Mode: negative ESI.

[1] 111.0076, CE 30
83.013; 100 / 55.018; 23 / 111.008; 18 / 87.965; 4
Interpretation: Ion C5H3O3-, likely [M-H]- of C5H4O3; structure open. Confidence 0.86. Observed at 6.2 min.
Assigned peaks: 55.018: C3H3O- (C2O2 lost); 83.013: C4H3O2- (CO lost); 111.008: precursor

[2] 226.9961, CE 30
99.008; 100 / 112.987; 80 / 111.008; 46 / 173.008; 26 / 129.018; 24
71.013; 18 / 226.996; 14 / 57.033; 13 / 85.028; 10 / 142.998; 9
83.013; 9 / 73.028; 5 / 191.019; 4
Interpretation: Ion C6H8ClO7-, likely [M-H]- of C6H9ClO7; structure open. Confidence 0.81. Observed at 6.2 min.
Candidates, with the chance of each: 0.08 O=C1OC(C(O)CO)C2(O)OC12O as [M+Cl]-; 0.07 5-[(1S)-1,2-dihydroxyethyl]-4-hydroperoxyoxolane-2,3-dione, O=C1OC(C(O)CO)C(OO)C1=O as [M+Cl]-; 0.06 5-[(1S)-1,2-dihydroxyethyl]-3,3-dihydroxyoxolane-2,4-dione, O=C1OC(C(O)CO)C(=O)C1(O)O as [M+Cl]-; 0.04 O=C(O)C(O)C(O)C(Cl)C(O)C(=O)O as [M-H]- (in silico); 0.75 none of these
Assigned peaks: 57.033: C3H5O-; 71.013: C3H3O2-; 73.028: C3H5O2-; 83.013: C4H3O2-; 85.028: C4H5O2-; 99.008: C4H3O3-; 111.008: C5H3O3-; 112.987: C4HO4-; 129.018: C5H5O4- (CH3ClO3 lost); 142.998: C5H3O5- (CH5ClO2 lost); 173.008: C6H5O6- (H3ClO lost); 191.019: C6H7O7- (HCl lost); 226.996: precursor

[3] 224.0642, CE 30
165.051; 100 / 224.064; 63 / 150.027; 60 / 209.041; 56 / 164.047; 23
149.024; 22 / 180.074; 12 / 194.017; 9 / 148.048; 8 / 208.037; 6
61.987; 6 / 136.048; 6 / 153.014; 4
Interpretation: Composition C11H11O5-; not identified further. What was isolated is the M+1 isotope of that ion. Observed at 6.2 min.

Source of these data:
Species: Arabidopsis thaliana
Mass spectrometer: Thermo Q Exactive HF hybrid Orbitrap
Sample: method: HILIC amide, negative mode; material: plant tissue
Project: Arabidopsis Nit1 knockout metabolomics
